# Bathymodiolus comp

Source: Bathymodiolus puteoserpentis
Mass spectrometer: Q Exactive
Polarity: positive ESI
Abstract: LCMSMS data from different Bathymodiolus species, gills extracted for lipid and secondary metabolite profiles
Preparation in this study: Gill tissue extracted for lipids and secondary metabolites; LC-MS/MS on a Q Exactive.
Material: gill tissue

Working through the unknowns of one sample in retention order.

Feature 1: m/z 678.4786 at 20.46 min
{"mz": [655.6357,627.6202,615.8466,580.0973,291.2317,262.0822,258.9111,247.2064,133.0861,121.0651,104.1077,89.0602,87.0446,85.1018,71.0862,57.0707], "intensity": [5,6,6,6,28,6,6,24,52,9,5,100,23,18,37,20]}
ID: Tentatively CC(C)CCCCCCc1ccc(OCCOCCOCCOCCOCCOCCOCCOCCOCCOCCO)cc1 or a related isomer (C35H64O11, [M+NH4]+). Likely class: Phenol ethers. Confidence 0.52.
Peaks:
m/z 57.0707 C4H9+
m/z 71.0862 C5H11+
m/z 85.1018 C6H13+
m/z 87.0446 C4H7O2+
m/z 89.0602 C4H9O2+
m/z 121.0651 C8H9O+
m/z 133.0861 C6H13O3+
m/z 247.2064 C17H27O+
Candidates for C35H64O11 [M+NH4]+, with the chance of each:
CCCCCCCCCc1ccc(OCCOCCOCCOCCOCCOCCOCCOCCOCCOCCO)cc1, p=29%
CCCCCCC(C)(C)c1ccc(OCCOCCOCCOCCOCCOCCOCCOCCOCCOCCO)cc1, p=14%
CC(C)C(C)CC(C)(C)c1ccc(OCCOCCOCCOCCOCCOCCOCCOCCOCCOCCO)cc1, p=6%
CC(C)CCCCCCc1ccc(OCCOCCOCCOCCOCCOCCOCCOCCOCCOCCO)cc1, p=3%
other, p=48%

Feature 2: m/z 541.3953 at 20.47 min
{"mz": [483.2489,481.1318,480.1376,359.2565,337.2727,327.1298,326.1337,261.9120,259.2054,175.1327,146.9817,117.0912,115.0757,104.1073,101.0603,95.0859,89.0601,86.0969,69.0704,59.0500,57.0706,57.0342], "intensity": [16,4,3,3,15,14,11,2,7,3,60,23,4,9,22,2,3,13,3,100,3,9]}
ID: Fragments with one fitting formula: 117.0912 C6H13O2+, 104.1073 C5H14NO+, 101.0603 C5H9O2+, 86.0969 C5H12N+, 59.0500 C3H7O+, 57.0342 C3H5O+.

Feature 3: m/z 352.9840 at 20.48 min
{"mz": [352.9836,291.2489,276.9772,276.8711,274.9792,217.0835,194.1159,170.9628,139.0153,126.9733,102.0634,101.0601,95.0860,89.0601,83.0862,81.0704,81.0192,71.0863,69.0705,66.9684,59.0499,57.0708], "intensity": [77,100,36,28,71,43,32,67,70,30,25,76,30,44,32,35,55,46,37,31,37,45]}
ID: Fragments with one fitting formula: 101.0601 C5H9O2+, 95.0860 C7H11+, 89.0601 C4H9O2+, 83.0862 C6H11+, 81.0704 C6H9+, 71.0863 C5H11+, 69.0705 C5H9+, 59.0499 C3H7O+. Often a marker: 89.0601 (polyethylene glycol unit); isomers are possible.

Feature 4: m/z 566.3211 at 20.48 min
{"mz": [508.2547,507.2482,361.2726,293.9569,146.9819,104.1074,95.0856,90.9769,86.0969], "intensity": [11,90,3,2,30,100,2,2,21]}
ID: Probably LPC 20:4, C28H50NO7P, as [M+Na]+. Confidence 0.89.
Peaks:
m/z 86.0969 C5H12N+
m/z 104.1074 C5H14NO+
m/z 146.9819 C2H5NaO4P+
m/z 507.2482 C25H41NaO7P+

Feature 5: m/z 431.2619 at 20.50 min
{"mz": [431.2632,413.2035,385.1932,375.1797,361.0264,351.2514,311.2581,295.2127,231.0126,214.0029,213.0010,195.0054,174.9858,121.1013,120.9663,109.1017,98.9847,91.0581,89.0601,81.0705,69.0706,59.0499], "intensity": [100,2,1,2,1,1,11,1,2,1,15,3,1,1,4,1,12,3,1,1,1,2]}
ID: Ion formula C20H40NaO8+; adduct and structure open. Another ion of the same compound would help confirm this.

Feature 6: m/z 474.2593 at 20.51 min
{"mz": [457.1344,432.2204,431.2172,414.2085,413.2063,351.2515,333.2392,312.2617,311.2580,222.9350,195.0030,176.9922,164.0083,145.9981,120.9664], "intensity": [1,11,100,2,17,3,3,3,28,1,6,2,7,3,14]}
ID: A weak lead: LPE 16:1, C21H42NO7P, [M+Na]+. Confidence 0.52.
Peaks:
m/z 164.0083 C2H8NNaO4P+
m/z 195.0030 C3H9NaO6P+
m/z 413.2063 C19H35NaO6P+
m/z 431.2172 C19H37NaO7P+

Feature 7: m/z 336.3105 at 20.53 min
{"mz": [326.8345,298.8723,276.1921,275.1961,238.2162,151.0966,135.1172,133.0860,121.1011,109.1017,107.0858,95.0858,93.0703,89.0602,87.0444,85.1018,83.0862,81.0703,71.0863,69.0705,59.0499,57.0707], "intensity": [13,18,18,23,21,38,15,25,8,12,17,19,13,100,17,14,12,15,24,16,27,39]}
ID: [M+NH4]+ of C18H38O4; probably Triethylene Glycol Monododecyl Ether, CCCCCCCCCCCCOCCOCCOCCO or a near isomer. Likely class: Organooxygen compounds. Confidence 0.72.
Peaks:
m/z 57.0707 C4H9+
m/z 59.0499 C3H7O+
m/z 69.0705 C5H9+
m/z 71.0863 C5H11+
m/z 81.0703 C6H9+
m/z 83.0862 C6H11+
m/z 85.1018 C6H13+
m/z 87.0444 C4H7O2+
m/z 93.0703 C7H9+
m/z 95.0858 C7H11+
m/z 107.0858 C8H11+
m/z 109.1017 C8H13+
m/z 121.1011 C9H13+
m/z 135.1172 C10H15+
m/z 151.0966 C6H15O4+
Candidates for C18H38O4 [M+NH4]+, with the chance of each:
Triethylene Glycol Monododecyl Ether, CCCCCCCCCCCCOCCOCCOCCO, p=43%
1-[2-(2-hydroxyethoxy)ethoxy]tetradecan-2-ol, CCCCCCCCCCCCC(O)COCCOCCO, p=4%
other, p=53%

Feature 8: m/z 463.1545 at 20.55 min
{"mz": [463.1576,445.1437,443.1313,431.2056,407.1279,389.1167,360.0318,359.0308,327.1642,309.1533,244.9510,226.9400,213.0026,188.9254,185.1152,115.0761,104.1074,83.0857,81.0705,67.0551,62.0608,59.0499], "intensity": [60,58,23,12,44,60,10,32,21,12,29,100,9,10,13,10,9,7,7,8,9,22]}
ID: Fragments with one fitting formula: 115.0761 C6H11O2+, 104.1074 C5H14NO+, 83.0857 C6H11+, 81.0705 C6H9+, 62.0608 C2H8NO+, 59.0499 C3H7O+.
